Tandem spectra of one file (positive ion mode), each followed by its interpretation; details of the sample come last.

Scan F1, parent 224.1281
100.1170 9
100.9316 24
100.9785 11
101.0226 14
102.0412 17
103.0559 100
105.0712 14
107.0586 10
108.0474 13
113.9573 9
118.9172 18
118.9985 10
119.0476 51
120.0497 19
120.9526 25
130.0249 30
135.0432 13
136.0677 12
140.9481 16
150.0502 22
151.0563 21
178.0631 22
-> Ion formula probably C12H18NO3+. Some main peaks are unassigned, so the spectrum may be mixed. It comes off at 4 s.

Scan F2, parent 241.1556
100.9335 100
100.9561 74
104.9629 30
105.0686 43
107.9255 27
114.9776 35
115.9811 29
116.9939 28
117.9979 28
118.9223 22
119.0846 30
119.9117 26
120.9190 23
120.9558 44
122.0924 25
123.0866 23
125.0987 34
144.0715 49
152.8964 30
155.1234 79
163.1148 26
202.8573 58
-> Ion formula probably C12H21N2O3+. This scan alone may not settle the call. Some main peaks are unassigned, so the spectrum may be mixed. It comes off at 9 s.

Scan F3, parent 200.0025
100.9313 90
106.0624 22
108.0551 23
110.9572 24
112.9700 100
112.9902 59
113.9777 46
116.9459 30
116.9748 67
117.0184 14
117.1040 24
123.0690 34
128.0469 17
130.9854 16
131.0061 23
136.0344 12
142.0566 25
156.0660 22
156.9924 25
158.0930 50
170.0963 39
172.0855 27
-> No formula scored well. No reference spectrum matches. It comes off at 11 s.

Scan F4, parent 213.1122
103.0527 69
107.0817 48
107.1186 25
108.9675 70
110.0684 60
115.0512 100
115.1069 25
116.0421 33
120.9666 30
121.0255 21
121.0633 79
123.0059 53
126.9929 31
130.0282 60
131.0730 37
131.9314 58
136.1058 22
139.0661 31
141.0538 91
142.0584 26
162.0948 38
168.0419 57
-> Ion formula probably C11H17O4+. Some main peaks are unassigned, so the spectrum may be mixed. It comes off at 18 s.

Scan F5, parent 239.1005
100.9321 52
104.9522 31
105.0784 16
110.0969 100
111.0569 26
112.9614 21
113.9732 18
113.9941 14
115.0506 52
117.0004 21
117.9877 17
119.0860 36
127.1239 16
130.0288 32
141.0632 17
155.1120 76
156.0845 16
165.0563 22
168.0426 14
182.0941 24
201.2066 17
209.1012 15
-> Low-mass fragments fit 115.0506 C4H7N2O2+, 110.0969 C7H12N+. No formula scored well. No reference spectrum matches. It comes off at 21 s.

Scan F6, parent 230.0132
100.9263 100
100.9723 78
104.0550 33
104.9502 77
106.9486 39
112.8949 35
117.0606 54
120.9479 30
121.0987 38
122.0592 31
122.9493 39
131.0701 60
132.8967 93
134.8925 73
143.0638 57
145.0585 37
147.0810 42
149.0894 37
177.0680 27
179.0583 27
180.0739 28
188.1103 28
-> No formula scored well. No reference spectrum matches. It comes off at 25 s.

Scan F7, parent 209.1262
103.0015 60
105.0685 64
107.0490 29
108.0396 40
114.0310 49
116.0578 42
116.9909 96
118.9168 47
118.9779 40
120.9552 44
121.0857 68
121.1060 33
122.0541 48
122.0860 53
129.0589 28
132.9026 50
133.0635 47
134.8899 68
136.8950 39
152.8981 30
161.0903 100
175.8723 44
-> Possibly a dimer of the ion at 105.0685. No formula scored well. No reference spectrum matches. It comes off at 32 s.

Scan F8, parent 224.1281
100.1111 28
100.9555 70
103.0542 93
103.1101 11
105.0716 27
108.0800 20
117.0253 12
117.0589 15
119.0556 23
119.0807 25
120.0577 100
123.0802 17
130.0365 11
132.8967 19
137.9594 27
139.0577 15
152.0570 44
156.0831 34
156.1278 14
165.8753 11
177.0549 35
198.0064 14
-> Ion formula probably C12H18NO3+. Some main peaks are unassigned, so the spectrum may be mixed. It comes off at 36 s.

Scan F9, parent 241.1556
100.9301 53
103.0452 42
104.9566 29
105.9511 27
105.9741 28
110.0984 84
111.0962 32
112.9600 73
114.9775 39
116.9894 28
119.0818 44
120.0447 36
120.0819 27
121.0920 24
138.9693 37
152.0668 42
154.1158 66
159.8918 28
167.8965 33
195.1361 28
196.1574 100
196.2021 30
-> Ion formula probably C12H21N2O3+. This scan alone may not settle the call. Some main peaks are unassigned, so the spectrum may be mixed. It comes off at 37 s.

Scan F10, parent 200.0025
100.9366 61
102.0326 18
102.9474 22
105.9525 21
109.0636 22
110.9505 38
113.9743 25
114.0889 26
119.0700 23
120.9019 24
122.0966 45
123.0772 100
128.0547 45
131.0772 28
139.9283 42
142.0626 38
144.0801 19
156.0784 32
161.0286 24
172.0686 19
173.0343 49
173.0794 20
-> No formula scored well. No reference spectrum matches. It comes off at 39 s.

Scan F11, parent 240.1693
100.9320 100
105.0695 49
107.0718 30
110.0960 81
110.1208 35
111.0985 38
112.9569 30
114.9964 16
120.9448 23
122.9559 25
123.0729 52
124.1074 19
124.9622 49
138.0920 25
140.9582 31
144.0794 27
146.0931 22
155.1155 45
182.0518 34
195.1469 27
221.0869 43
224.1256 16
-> Losses from the precursor: CH3NO to 195.1469. Low-mass fragments fit 110.0960 C7H12N+, 105.0695 C8H9+. No formula scored well. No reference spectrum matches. It comes off at 40 s.

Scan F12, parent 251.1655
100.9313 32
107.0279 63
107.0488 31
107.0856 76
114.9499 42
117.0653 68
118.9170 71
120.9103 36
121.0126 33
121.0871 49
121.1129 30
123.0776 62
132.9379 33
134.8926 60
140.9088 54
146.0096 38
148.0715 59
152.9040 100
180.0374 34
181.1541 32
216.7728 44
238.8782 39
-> Low-mass fragments fit 107.0856 C8H11+, 107.0488 C7H7O+. No formula scored well. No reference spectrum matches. It comes off at 47 s.

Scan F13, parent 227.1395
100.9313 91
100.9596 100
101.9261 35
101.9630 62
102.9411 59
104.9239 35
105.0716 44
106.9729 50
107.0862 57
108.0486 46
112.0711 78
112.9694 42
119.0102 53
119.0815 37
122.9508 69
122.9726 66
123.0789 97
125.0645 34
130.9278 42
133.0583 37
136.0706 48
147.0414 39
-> Low-mass fragments fit 119.0815 C4H11N2O2+. No formula scored well. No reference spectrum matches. It comes off at 54 s.

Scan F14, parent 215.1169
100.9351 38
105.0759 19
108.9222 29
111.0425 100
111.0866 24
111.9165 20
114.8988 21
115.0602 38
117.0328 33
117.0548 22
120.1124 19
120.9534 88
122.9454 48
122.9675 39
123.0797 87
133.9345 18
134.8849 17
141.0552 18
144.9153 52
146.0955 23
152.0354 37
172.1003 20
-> No formula scored well. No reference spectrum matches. It comes off at 60 s.

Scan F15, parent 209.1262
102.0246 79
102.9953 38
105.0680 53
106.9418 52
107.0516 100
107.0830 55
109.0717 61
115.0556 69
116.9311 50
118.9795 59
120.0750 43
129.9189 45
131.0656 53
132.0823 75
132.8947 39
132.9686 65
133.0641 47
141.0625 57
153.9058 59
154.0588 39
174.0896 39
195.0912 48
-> Possibly a dimer of the ion at 105.0680. Losses from the precursor: H2O + NH3 to 174.0896, C5H8 to 141.0625. No formula scored well. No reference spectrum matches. It comes off at 63 s.

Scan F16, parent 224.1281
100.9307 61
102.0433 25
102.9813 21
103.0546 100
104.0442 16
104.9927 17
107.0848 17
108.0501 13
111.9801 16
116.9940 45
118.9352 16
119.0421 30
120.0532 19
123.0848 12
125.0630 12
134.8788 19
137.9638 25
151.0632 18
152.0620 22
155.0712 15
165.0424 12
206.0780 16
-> Ion formula probably C12H18NO3+. Some main peaks are unassigned, so the spectrum may be mixed. It comes off at 66 s.

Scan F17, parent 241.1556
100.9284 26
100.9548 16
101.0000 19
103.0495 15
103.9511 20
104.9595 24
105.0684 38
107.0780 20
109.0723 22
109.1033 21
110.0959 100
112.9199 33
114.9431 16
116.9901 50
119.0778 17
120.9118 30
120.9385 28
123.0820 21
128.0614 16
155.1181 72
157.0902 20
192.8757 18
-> Ion formula probably C12H21N2O3+. This scan alone may not settle the call. Some main peaks are unassigned, so the spectrum may be mixed. It comes off at 67 s.

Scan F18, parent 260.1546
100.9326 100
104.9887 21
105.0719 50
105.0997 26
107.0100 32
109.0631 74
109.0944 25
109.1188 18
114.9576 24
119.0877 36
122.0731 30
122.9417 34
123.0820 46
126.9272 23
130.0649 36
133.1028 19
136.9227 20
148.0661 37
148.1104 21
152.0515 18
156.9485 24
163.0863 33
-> No formula scored well. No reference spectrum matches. It comes off at 74 s.

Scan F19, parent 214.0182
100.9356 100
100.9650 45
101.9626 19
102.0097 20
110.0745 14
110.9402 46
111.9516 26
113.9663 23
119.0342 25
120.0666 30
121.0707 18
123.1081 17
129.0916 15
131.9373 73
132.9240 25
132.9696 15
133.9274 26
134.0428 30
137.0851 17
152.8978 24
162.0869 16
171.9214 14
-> No formula scored well. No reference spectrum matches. It comes off at 87 s.

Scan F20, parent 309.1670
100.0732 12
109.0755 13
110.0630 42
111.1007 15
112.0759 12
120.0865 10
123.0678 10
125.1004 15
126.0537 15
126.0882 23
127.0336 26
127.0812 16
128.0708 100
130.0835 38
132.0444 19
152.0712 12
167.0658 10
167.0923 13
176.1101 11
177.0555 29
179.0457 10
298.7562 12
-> Low-mass fragments fit 167.0923 C7H11N4O+, 128.0708 C6H10NO2+, 112.0759 C6H10NO+, 109.0755 C6H9N2+. No formula scored well. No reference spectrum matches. It comes off at 89 s.

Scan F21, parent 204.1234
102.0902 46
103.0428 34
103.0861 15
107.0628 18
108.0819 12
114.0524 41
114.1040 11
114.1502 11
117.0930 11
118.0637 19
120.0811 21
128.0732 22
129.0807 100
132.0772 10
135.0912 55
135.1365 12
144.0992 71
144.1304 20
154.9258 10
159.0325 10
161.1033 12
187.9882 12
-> Low-mass fragments fit 135.0912 C8H11N2+. No formula scored well. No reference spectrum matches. It comes off at 106 s.

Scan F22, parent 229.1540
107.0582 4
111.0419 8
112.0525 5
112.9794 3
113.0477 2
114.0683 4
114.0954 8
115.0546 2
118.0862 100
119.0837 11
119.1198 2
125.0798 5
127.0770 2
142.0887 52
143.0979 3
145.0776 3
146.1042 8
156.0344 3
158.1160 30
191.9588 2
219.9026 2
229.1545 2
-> C11H21N2O3+; most likely C11H20N2O3 as [M+H]+. No structure assigned. This scan alone may not settle the call. It comes off at 108 s.
Fragment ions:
  118.0862 = C5H12NO2+
  229.1545 = C11H21N2O3+ precursor

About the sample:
Acquired on: 6530 QTOF/MS
This injection: run type: blank
Study: sildenafil oral dosing in vivo data at rat, mouse
Keywords: sildenafil, in vivo, oral dosing, rat, mouse
